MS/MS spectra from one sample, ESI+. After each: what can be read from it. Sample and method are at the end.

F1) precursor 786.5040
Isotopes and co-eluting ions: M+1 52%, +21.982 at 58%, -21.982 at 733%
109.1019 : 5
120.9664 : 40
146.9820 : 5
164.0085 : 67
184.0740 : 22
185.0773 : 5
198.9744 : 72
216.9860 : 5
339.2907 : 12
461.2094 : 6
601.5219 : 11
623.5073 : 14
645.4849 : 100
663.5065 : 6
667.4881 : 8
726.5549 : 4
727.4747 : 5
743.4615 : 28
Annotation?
Tentative composition C43H74NNaO8P+. RT = 482 s Energy setting: 25.

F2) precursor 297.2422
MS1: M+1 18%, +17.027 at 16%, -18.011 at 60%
79.0549 : 12 "C6H7+"
81.0706 : 20 "C6H9+"
95.0863 : 25 "C7H11+"
107.0858 : 17 "C8H11+"
109.1017 : 20 "C8H13+"
112.9058 : 11
121.1009 : 16 "C9H13+"
130.0224 : 12
135.1170 : 26 "C10H15+"
137.0962 : 11 "C9H13O+"
137.9346 : 12
149.1326 : 16 "C11H17+"
183.1749 : 14 "C12H23O+"
233.2249 : 12
243.2098 : 13
251.2361 : 16
254.1590 : 12
261.2222 : 34 "C18H29O+ (loss of 2 H2O)"
279.2320 : 100
Annotation?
The ion is C18H33O3+. RT = 483 s Energy setting: 25.

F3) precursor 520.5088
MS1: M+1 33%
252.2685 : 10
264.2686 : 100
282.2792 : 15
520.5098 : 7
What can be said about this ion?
The ion is C34H66NO2+. RT = 484 s Energy setting: 25.

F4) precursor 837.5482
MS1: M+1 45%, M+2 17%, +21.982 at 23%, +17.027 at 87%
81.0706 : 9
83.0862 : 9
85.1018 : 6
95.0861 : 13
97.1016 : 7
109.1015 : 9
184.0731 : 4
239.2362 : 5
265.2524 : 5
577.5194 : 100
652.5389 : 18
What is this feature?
The ion is C46H79NO10P+. The selected precursor is its M+1 isotope peak. RT = 485 s Energy setting: 25.

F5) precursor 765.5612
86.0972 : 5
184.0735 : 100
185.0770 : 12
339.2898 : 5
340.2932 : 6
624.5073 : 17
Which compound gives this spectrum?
Probably LPC 36:6, C44H78NO7P, as [M+H]+. The selected precursor is its M+1 isotope peak. The spectrum may be mixed. RT = 486 s Energy setting: 25.

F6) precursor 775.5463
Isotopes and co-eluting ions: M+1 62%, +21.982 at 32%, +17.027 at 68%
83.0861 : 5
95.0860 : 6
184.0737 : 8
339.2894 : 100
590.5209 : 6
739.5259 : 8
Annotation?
Tentative composition C42H80O10P+. RT = 486 s Energy setting: 25.

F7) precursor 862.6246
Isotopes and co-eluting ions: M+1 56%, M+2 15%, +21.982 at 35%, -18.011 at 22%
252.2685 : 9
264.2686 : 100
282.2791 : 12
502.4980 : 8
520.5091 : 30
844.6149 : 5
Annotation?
The ion is C46H88NO13+. RT = 486 s Energy setting: 25.

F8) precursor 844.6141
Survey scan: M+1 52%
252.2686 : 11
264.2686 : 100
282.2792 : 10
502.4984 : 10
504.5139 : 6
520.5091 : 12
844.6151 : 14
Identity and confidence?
The ion is C46H86NO12+. RT = 487 s Energy setting: 25.

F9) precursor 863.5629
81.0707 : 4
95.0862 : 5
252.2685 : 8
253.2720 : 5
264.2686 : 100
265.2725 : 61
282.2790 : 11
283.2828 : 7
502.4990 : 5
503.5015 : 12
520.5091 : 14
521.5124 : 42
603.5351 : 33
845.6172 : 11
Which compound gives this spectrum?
Tentative composition C45H84O13P+. This scan alone may not settle the call. Some main peaks are unassigned, so the spectrum may be mixed. The spectrum may be mixed. RT = 489 s Energy setting: 25.

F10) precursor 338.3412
81.0705 : 22 "C6H9+"
83.0863 : 34 "C6H11+"
85.1019 : 12 "C6H13+"
88.1129 : 41 "C5H14N+"
93.0702 : 10 "C7H9+"
95.0861 : 25 "C7H11+"
97.0653 : 11 "C6H9O+"
97.1016 : 39 "C7H13+"
100.0761 : 15 "C5H10NO+"
109.1015 : 22 "C8H13+"
111.0805 : 10 "C7H11O+"
111.1169 : 20 "C8H15+"
114.0916 : 12 "C6H12NO+"
121.1016 : 10 "C9H13+"
123.1171 : 13 "C9H15+"
125.0962 : 11 "C8H13O+"
128.1070 : 10 "C7H14NO+"
135.1170 : 15 "C10H15+"
137.1330 : 6 "C10H17+"
139.1113 : 6
142.1225 : 6 "C8H16NO+"
149.1327 : 8 "C11H17+"
156.1384 : 6 "C9H18NO+"
163.1482 : 11 "C12H19+"
170.1538 : 11 "C10H20NO+"
303.3045 : 28
321.3158 : 31 "C22H41O+ (loss of NH3)"
338.3414 : 100 "C22H44NO+ precursor"
Which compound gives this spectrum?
C22H44NO+; most likely C22H43NO as [M+H]+. No structure assigned. Class: Fatty Acyls. RT = 489 s Energy setting: 25.

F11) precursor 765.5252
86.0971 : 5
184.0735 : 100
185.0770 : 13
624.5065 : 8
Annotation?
The ion is C43H75NO8P+. Class: Glycerophospholipids. The selected precursor is its M+1 isotope peak. The spectrum may be mixed. RT = 490 s Energy setting: 25.

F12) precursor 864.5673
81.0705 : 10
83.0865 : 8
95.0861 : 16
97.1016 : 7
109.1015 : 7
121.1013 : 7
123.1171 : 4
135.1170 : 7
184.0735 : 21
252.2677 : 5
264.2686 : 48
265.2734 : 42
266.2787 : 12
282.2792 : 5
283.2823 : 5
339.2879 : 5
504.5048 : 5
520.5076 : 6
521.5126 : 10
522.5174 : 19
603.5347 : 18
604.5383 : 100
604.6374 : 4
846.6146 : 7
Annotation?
Probably PI 36:2, C45H83O13P, as [M+H]+. The selected precursor is its M+1 isotope peak. The spectrum may be mixed. RT = 490 s Energy setting: 25.

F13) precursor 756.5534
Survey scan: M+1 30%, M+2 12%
86.0971 : 4 "C5H12N+"
184.0735 : 100 "C5H15NO4P+"
What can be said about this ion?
C42H79NO8P+; most likely C42H78NO8P as [M+H]+. No structure assigned. Class: Glycerophospholipids. RT = 491 s Energy setting: 25.

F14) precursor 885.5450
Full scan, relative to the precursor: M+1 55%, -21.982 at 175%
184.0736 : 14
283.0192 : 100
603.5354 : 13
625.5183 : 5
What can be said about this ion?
The ion is C45H83NaO13P+. RT = 492 s Energy setting: 25.

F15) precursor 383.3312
81.0704 : 6 "C6H9+"
83.0860 : 1 "C6H11+"
84.9419 : 1
95.0858 : 4 "C7H11+"
97.0652 : 2 "C6H9O+"
97.1016 : 2 "C7H13+"
107.0861 : 1 "C8H11+"
109.1015 : 2 "C8H13+"
111.1168 : 2 "C8H15+"
121.0649 : 1 "C8H9O+"
124.0789 : 1
161.0967 : 3 "C11H13O+"
163.1114 : 1
163.1482 : 4 "C12H19+"
175.1122 : 2 "C12H15O+"
177.1639 : 2 "C13H21+"
220.7654 : 1
247.2427 : 9 "C18H31+"
325.2895 : 1 "C24H37+ (loss of C3H6O)"
383.3309 : 100 "C27H43O+ precursor"
Which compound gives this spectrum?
C27H43O+; most likely C27H42O as [M+H]+. No structure assigned. Class: Steroids and steroid derivatives. RT = 492 s Energy setting: 25.
Ranked candidates for C27H42O [M+H]+: CC(C)CCCC(C)C1CCC2C3=CC=C4CC(=O)CCC4(C)C3CCC21C: 0.30; not listed: 0.70

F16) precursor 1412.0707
184.0735 : 100 "C5H15NO4P+"
185.0771 : 7
706.5388 : 8
707.5414 : 8
Which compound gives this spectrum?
Tentative composition C76H153N2O16P2+. RT = 493 s Energy setting: 25.

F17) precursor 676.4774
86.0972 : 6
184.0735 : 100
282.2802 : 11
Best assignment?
Low-mass fragments fit 86.0972 C5H12N+. Formula candidates: C39H66NO8+ (score 0.26, explains 88%). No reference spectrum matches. RT = 493 s Energy setting: 25.

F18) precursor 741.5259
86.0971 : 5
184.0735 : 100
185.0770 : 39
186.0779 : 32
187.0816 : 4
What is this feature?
Tentative composition C41H75NO8P+. The spectrum may be mixed. RT = 493 s Energy setting: 25.

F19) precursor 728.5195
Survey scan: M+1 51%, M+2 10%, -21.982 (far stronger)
86.0971 : 28 "C5H12N+"
146.9819 : 100 "C2H5NaO4P+"
523.4726 : 26 "C31H64NaO4+"
545.4540 : 44
669.4465 : 32
728.5198 : 32 "C38H76NNaO8P+ precursor"
Which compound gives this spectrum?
C38H76NNaO8P+; most likely C38H76NO8P as [M+Na]+. No structure assigned. Class: Glycerophospholipids. RT = 495 s Energy setting: 25.

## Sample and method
Acquired on: Thermo Q Exactive Orbitrap
Sample: run type: pooled QC; method: positive ion mode; sample source: Renal cancer cells (RCC4) Factor Value[Ion; chromatography: Reversed phase; ACQUITY UPLC CSH C18 (150 x 2.1mm,1.7um); material: Renal cancer cells (RCC4)
Data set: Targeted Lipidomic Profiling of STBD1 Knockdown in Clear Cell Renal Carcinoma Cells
